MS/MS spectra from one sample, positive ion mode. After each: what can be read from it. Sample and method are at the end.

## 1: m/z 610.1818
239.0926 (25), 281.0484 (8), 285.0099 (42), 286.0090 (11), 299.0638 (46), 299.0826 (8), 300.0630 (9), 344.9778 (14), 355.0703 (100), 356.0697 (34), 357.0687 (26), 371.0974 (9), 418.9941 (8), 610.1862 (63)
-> Likely siloxane background ion. Observed at 2.4 min.

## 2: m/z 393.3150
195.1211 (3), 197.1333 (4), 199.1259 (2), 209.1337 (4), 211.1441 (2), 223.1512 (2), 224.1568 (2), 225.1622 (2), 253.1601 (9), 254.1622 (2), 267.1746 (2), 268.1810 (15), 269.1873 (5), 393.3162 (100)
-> Tentative composition C28H41O+. Observed at 2.5 min.

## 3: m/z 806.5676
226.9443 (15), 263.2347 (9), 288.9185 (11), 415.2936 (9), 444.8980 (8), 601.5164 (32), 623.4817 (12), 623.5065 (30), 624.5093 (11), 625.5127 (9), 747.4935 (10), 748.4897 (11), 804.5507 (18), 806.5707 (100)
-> Losses from the precursor: C3H9N to 747.4935. Observed at 2.5 min.

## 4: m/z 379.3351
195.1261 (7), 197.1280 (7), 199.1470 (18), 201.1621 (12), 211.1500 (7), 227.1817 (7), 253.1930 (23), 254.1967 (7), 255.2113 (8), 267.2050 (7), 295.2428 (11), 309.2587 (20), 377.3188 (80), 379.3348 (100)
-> Main product ions: 309.2587 C23H33+, 253.1930 C19H25+, 199.1470 C15H19+. Tentative composition C28H43+. Observed at 2.6 min.

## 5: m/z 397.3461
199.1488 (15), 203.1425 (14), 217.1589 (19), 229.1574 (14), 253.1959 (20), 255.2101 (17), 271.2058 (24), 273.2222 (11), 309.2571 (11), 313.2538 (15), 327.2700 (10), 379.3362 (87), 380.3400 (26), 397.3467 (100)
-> Candidate ion formulas, none certain: C28H45O+, score 0.51; C23H45N2O3+, score 0.45. Observed at 2.6 min.

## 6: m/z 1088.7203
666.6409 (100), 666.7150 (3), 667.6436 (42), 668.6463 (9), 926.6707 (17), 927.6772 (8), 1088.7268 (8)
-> Tentative composition C54H107NO18P+. Class: Sphingolipids. Observed at 2.6 min.
Chance of each structure for C54H106NO18P [M+H]+: MIPC t18:0/24:0, CCCCCCCCCCCCCCCCCCCCCCC(O)C(=O)NC(COP(=O)(O)OC1C(O)C(O)C(O)C(O)C1OC1OC(CO)C(O)C(O)C1O)C(O)C(O)CCCCCCCCCCCCCC, p=0.18; other, p=0.82

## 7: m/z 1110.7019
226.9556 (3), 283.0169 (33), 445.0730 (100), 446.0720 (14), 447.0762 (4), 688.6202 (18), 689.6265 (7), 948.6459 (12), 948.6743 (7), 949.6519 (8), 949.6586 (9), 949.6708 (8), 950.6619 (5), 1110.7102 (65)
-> Losses from the precursor: C6H10O5 to 948.6459. Tentative composition C54H106NNaO18P+. Class: Sphingolipids. This ion alone may not settle the call. Observed at 2.7 min.

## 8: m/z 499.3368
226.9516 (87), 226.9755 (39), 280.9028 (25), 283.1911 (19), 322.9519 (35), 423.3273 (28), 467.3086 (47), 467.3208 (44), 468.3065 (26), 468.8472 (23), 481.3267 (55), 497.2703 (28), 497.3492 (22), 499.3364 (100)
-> Losses from the precursor: H2O to 481.3267, CH4O to 467.3086. Observed at 2.7 min.
